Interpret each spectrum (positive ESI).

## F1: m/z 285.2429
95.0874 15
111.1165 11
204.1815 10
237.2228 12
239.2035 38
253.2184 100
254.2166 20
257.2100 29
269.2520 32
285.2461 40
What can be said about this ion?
Best ion formula, uncertain: C17H33O3+. Retention time: 6.9 min.

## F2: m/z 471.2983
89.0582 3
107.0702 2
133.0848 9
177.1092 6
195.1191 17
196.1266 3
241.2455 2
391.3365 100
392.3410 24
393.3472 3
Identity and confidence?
Best ion formula, uncertain: C22H47O8S+. This ion alone may not settle the call. Some main peaks are unassigned, so the spectrum may be mixed. Retention time: 6.9 min.

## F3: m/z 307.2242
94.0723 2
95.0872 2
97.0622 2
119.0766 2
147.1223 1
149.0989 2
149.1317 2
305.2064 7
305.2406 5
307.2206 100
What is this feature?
Formula: undetermined. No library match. Retention time: 6.9 min.

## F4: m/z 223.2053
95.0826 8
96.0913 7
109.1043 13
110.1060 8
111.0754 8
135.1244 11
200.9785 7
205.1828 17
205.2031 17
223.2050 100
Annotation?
Best ion formula, uncertain: C15H27O+. Retention time: 6.9 min.

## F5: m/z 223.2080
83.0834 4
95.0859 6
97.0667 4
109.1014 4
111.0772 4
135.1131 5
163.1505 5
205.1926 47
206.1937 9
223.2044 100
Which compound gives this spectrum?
Low-mass fragments fit 95.0859 C7H11+. Formula: undetermined. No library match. Retention time: 6.9 min.

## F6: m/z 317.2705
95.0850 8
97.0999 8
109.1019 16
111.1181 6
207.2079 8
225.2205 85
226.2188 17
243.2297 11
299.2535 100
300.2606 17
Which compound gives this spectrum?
The ion is C18H37O4+. A better scan would help confirm this. Some main peaks are unassigned, so the spectrum may be mixed. Retention time: 6.9 min.

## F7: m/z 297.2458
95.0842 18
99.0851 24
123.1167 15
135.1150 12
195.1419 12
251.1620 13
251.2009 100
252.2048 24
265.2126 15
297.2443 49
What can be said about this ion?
Formula: undetermined. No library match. Retention time: 6.9 min.

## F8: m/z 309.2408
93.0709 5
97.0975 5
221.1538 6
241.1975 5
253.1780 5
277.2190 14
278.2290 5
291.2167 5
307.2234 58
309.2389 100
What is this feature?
Low-mass fragments fit 93.0709 C7H9+. Formula: undetermined. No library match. Retention time: 6.9 min.

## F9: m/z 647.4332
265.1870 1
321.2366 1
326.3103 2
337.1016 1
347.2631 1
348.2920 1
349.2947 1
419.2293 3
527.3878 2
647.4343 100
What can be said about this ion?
The ion is C32H64NaO11+. This ion alone may not settle the call. Retention time: 7.0 min.

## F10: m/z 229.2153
85.1018 1 <C6H13+ (C8H16O2 lost)>
89.0601 4
95.0874 1
97.0655 1 <C6H9O+ (C8H20O lost)>
103.0754 4 <C5H11O2+ (C9H18 lost)>
117.0889 2
131.1057 1 <C7H15O2+ (C7H14 lost)>
145.1209 1 <C8H17O2+ (C6H12 lost)>
159.1335 1
229.2165 100 <precursor>
What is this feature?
Probably FA 14:0, C14H28O2, as [M+H]+. Confidence 0.76. Retention time: 7.0 min.

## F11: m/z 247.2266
89.0607 7
97.0658 6 <C6H9O+ (C8H22O2 lost)>
103.0779 7
117.0920 7 <C6H13O2+ (C8H18O lost)>
124.0872 25
145.0990 7
191.1478 8
229.2157 100 <C14H29O2+ (H2O lost)>
230.2108 10
231.2163 8
Identity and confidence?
Best ion formula, uncertain: C14H31O3+. Confidence 0.73. Retention time: 7.0 min.

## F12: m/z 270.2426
89.0600 3
95.0845 4
97.1015 3
103.0746 4
211.2044 53 <C14H27O+ (C2H5NO lost)>
212.2055 7
229.2152 100 <C14H29O2+ (C2H3N lost)>
230.2186 18
247.2254 19
248.2309 4
Which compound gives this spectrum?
Best ion formula, uncertain: C16H32NO2+. Confidence 0.84. Retention time: 7.0 min.

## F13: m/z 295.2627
95.0860 18 <C7H11+>
107.0869 15
133.1010 15 <C10H13+ (C9H22O2 lost)>
165.1258 19 <C11H17O+ (C8H18O lost)>
245.2265 54 <C18H29+ (CH6O2 lost)>
246.2324 15
249.2225 56 <C17H29O+ (C2H6O lost)>
263.2365 100 <C18H31O+ (CH4O lost)>
264.2377 24
295.2634 38 <precursor>
What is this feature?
C19H35O2+; most likely C19H34O2 as [M+H]+. No structure assigned. Class: Fatty Acyls. Confidence 0.84. Retention time: 7.0 min.

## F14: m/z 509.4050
89.0580 30
133.0851 45
177.1121 40
221.1376 15
255.2285 56
271.2657 21
315.2862 15
327.1982 67 <C14H31O8+ (C13H26 lost)>
453.2112 10
509.4028 100 <precursor>
Which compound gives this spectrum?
C27H57O8+; most likely C27H56O8 as [M+H]+. No structure assigned. A better scan would help confirm this. Confidence 0.84. Retention time: 7.0 min.
Ranked candidates for C27H56O8 [M+H]+: CCCCCCCCCCCCCOCCOCCOCCOCCOCCOCCOCCO, p=0.22 | CC(C)CCCCCCCCCCOCCOCCOCCOCCOCCOCCOCCO, p=0.09 | none of these, p=0.69

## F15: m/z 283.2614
95.0862 21 <C7H11+ (C11H24O2 lost)>
97.1004 21 <C7H13+ (C11H22O2 lost)>
149.1304 19
163.1451 14
199.1677 17 <C12H23O2+ (C6H12 lost)>
221.1881 15 <C15H25O+ (C3H10O lost)>
233.2252 27 <C17H29+ (CH6O2 lost)>
237.2206 40 <C16H29O+ (C2H6O lost)>
251.2350 63 <C17H31O+ (CH4O lost)>
283.2610 100 <precursor>
Which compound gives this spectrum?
A weak lead: FA 17:1 methyl ester, C18H34O2, [M+H]+. Confidence 0.58. Retention time: 7.0 min.

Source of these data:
Organism: Homo sapiens
Acquired on: maXis
Preparation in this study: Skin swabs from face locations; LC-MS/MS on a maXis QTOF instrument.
Material: facial skin swab
Treatment: Colgate facial cleanser
Time: day 1, 8 hours after first use
Study: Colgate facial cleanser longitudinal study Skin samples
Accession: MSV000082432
